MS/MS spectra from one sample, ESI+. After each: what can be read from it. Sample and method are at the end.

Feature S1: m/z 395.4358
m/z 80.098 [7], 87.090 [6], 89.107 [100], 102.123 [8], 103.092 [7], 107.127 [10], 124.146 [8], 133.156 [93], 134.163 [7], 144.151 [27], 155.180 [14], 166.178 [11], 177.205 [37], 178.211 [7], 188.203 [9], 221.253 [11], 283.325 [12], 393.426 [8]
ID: Small ions: 155.180 C11H23+, 89.107 C4H13N2+. No formula scored well. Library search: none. Observed at 2.7 min.

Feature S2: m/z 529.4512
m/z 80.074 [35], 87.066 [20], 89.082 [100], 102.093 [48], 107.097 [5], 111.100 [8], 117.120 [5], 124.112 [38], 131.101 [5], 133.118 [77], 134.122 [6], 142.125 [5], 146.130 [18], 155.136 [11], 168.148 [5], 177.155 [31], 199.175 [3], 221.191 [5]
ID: Small ions: 146.130 C6H16N3O+, 124.112 C8H14N+. No formula scored well. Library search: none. Observed at 3.2 min.

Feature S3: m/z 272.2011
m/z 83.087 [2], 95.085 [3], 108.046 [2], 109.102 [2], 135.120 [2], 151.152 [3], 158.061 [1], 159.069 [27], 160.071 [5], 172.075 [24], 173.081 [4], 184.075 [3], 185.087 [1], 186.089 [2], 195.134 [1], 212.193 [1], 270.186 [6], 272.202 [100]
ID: Tentatively 2-Nonylquinolin-4(1h)-One, CCCCCCCCCc1cc(=O)c2ccccc2[nH]1 (C18H25NO, [M+H]+). Class: Quinolines and derivatives. Confidence 0.62. Observed at 4.3 min.
Peak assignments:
95.085: C7H11+
159.069: C10H9NO+•
172.075: C11H10NO+
272.202: precursor
Structure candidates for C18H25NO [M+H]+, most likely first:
2-Nonylquinolin-4(1h)-One, CCCCCCCCCc1cc(=O)c2ccccc2[nH]1: 62%
3-methyl-2-octyl-1H-quinolin-4-one, CCCCCCCCc1[nH]c2ccccc2c(=O)c1C: 4%
other: 34%

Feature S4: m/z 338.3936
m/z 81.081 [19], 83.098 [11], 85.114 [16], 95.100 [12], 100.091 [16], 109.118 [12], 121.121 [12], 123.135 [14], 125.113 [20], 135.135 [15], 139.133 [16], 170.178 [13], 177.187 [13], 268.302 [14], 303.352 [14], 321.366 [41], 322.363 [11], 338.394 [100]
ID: Neutral losses: NH3 to 321.366. No formula scored well. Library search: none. Observed at 7.5 min.

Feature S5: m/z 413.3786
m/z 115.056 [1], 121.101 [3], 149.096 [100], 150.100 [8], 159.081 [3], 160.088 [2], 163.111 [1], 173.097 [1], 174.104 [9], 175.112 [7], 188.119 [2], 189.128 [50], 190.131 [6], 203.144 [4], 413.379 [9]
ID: [M+H-H2O]+ of C29H50O2; a weak lead is alpha-Tocopherol, Cc1c(C)c2c(c(C)c1O)CCC(C)(CCCC(C)CCCC(C)CCCC(C)C)O2 or something close to it. Class: Prenol lipids. Confidence 0.61. Observed at 6.0 min.
Peak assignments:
149.096: C10H13O+
175.112: C12H15O+
189.128: C13H17O+
413.379: precursor
Structure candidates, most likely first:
alpha-Tocopherol, Cc1c(C)c2c(c(C)c1O)CCC(C)(CCCC(C)CCCC(C)CCCC(C)C)O2 as [M+H-H2O]+: 61%
2,5,7,8-tetramethyl-2-(4,8,12-trimethyltridecyl)chromene, Cc1cc(C)c2c(c1C)OC(C)(CCCC(C)CCCC(C)CCCC(C)C)C=C2 as [M+H]+ (in silico): 4%
2-hexadecyl-2,5,7,8-tetramethyl-3,4-dihydrochromen-6-ol, CCCCCCCCCCCCCCCCC1(C)CCc2c(C)c(O)c(C)c(C)c2O1 as [M+H-H2O]+: 3%
Cc1cc(C)c2c(c1C)OC(C)(CCCC(C)CCCC(C)CCCC(C)C)C(O)C2 as [M+H-H2O]+: 3%
Cc1c(C)c2c(c(C)c1O)CC(C)(CCCC(C)CCCC(C)CCCC(C)C)OC2 as [M+H-H2O]+: 3%
other: 26%

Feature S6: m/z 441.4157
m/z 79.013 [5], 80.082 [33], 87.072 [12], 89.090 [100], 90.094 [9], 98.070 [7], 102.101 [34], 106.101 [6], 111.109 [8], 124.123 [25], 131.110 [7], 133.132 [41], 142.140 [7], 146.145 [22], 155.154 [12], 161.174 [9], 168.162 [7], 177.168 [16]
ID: Small ions: 155.154 C9H19N2+, 98.070 C4H8N3+. No formula scored well. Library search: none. Observed at 3.1 min.

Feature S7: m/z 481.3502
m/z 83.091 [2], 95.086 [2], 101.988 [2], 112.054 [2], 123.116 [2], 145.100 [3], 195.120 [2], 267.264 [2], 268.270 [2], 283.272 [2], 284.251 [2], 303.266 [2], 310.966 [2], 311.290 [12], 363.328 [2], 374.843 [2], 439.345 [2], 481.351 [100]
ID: Small ions: 95.086 C7H11+. No formula scored well. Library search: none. Observed at 6.5 min.

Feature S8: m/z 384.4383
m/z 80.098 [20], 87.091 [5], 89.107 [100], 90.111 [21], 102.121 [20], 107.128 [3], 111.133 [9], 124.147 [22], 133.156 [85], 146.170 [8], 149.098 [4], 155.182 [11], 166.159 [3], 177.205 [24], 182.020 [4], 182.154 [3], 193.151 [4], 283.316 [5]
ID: Small ions: 89.107 C4H13N2+, 87.091 C4H11N2+. No formula scored well. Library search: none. Observed at 2.7 min.

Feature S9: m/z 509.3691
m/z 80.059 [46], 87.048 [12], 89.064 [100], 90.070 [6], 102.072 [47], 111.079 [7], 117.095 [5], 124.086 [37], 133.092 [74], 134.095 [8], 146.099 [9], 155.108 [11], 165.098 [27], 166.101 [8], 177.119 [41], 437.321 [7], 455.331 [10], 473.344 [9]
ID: Small ions: 155.108 C9H15O2+, 124.086 C6H10N3+. No formula scored well. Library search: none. Observed at 3.5 min.

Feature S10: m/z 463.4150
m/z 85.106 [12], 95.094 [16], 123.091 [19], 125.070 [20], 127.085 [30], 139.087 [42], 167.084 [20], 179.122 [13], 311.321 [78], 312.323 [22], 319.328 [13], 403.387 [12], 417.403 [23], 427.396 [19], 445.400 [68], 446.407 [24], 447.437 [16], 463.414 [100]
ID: Small ions: 139.087 C7H11N2O+, 123.091 C7H11N2+. No formula scored well. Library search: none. Observed at 7.4 min.

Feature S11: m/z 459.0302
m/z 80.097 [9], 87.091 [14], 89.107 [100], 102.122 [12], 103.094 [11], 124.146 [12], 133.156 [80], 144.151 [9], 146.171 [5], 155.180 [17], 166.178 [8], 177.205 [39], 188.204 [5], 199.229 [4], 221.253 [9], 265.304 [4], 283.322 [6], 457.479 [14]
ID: Small ions: 155.180 C11H23+, 89.107 C4H13N2+, 87.091 C4H11N2+. No formula scored well. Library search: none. Observed at 2.7 min.

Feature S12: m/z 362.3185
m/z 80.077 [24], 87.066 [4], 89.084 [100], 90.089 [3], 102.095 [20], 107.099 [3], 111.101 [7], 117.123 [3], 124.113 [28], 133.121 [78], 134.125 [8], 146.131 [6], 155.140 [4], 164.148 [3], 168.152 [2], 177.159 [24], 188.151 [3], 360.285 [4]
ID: Small ions: 133.121 C7H17O2+, 124.113 C8H14N+. No formula scored well. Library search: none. Observed at 2.6 min.

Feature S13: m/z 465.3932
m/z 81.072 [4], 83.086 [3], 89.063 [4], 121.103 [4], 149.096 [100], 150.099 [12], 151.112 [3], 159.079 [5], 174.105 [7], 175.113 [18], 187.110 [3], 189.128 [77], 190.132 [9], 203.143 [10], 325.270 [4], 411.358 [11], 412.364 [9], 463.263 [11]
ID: C29H53O4+; most likely C29H52O4 as [M+H]+. No structure assigned. Confidence 0.74. Observed at 4.4 min.
Peak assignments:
149.096: C10H13O+
159.079: C11H11O+
175.113: C12H15O+
189.128: C13H17O+
203.143: C14H19O+

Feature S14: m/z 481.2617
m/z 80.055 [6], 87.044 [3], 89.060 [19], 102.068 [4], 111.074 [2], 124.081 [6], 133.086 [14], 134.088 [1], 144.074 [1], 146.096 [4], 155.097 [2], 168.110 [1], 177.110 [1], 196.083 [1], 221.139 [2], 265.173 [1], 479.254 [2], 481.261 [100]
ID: [M+Na]+ of C20H42O11, probably decaethylene glycol, OCCOCCOCCOCCOCCOCCOCCOCCOCCOCCO. Class: Organooxygen compounds. This ion alone may not settle the call. Confidence 0.77. Observed at 2.4 min.
Peak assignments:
87.044: C4H7O2+
89.060: C4H9O2+ (piece *CCOCCO)
133.086: C6H13O3+ (piece *CCOCCOCCO)
221.139: C10H21O5+ (piece *CCOCCOCCOCCOCCO)
481.261: precursor

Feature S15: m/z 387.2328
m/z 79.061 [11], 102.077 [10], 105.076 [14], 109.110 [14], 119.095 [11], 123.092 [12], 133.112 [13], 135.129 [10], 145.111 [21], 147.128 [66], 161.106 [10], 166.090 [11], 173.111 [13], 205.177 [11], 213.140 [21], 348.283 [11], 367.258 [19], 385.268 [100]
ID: Small ions: 161.106 C10H13N2+, 123.092 C7H11N2+. No formula scored well. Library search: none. Observed at 3.4 min.

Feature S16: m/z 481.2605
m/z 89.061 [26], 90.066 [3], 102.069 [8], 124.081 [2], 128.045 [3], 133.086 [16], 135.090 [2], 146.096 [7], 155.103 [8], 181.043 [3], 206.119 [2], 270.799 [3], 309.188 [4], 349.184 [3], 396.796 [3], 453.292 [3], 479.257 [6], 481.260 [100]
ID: [M+Na]+ of C20H42O11, probably decaethylene glycol, OCCOCCOCCOCCOCCOCCOCCOCCOCCOCCO. Class: Organooxygen compounds. This ion alone may not settle the call. Confidence 0.76. Observed at 0.7 min.
Peak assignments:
89.061: C4H9O2+ (piece *CCOCCO)
133.086: C6H13O3+ (piece *CCOCCOCCO)
155.103: C7H16NaO2+
349.184: C14H30NaO8+

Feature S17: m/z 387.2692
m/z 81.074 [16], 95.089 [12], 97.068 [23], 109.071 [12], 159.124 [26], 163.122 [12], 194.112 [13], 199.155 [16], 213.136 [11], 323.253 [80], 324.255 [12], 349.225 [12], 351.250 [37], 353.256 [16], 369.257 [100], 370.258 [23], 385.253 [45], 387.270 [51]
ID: Neutral losses: H2O to 369.257, CH2O2 + H2O to 323.253. No formula scored well. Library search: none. Observed at 3.5 min.

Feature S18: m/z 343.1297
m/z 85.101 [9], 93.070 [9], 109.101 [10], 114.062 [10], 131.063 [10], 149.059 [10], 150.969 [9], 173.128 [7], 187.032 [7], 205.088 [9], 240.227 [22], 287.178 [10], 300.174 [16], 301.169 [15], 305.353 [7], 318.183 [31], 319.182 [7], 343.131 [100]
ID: Small ions: 109.101 C8H13+, 93.070 C7H9+, 85.101 C6H13+. No formula scored well. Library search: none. Observed at 3.5 min.

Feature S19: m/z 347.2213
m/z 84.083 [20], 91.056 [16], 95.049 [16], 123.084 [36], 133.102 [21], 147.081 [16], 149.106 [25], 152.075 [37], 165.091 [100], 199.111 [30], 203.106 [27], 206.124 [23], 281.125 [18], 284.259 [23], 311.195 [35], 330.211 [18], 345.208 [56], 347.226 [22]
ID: The ion is C21H31O4+. Observed at 3.8 min.

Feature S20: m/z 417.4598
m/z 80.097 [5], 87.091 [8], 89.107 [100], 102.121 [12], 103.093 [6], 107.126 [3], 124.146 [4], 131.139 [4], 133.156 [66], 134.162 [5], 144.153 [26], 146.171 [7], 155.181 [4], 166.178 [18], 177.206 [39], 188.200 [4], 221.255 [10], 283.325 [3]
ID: Small ions: 89.107 C4H13N2+, 87.091 C4H11N2+. No formula scored well. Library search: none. Observed at 2.7 min.

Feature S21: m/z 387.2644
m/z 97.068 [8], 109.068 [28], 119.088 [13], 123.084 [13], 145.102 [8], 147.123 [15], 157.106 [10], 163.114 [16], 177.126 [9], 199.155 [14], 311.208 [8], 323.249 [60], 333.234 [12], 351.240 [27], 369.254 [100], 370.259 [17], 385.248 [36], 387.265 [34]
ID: C23H35N2O3+; most likely C23H34N2O3 as [M+H]+. No structure assigned. Observed at 3.5 min.

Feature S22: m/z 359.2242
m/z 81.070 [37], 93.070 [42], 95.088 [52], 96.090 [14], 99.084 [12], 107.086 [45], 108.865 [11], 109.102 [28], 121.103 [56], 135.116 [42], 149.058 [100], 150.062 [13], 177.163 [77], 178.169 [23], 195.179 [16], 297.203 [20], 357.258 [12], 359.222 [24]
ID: Small ions: 109.102 C8H13+, 107.086 C8H11+, 93.070 C7H9+, 81.070 C6H9+. No formula scored well. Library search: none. Observed at 4.1 min.

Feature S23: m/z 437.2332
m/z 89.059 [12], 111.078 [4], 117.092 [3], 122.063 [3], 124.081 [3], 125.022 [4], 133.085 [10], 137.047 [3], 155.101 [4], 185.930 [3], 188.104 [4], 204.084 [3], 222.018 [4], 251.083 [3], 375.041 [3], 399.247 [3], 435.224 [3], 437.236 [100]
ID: Best ion formula, uncertain: C18H38NaO10+. A better scan would help confirm this. Observed at 0.7 min.

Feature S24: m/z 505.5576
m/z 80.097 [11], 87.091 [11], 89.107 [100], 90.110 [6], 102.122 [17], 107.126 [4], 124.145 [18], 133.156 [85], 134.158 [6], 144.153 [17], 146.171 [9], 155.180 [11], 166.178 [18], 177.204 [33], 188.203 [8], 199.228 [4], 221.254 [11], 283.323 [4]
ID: Small ions: 155.180 C11H23+, 89.107 C4H13N2+, 87.091 C4H11N2+. No formula scored well. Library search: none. Observed at 2.7 min.

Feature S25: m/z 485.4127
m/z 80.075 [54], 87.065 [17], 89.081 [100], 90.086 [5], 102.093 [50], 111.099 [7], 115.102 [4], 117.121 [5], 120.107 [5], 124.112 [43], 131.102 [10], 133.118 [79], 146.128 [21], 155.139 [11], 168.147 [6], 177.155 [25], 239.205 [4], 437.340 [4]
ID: Small ions: 146.128 C6H16N3O+, 124.112 C8H14N+. No formula scored well. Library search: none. Observed at 3.2 min.

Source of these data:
Sample origin: Homo sapiens
Acquired on: maXis
Study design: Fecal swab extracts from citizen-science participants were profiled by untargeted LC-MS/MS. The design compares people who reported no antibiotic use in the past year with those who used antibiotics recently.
Method: RP C18 LC-MS/MS positive, maXis qTOF
Extract: 90% ethanol
Material: feces (swab extract)
Project: AMG 500 antibiotics 09222016
Tags: Fecal, American Gut, antibiotic
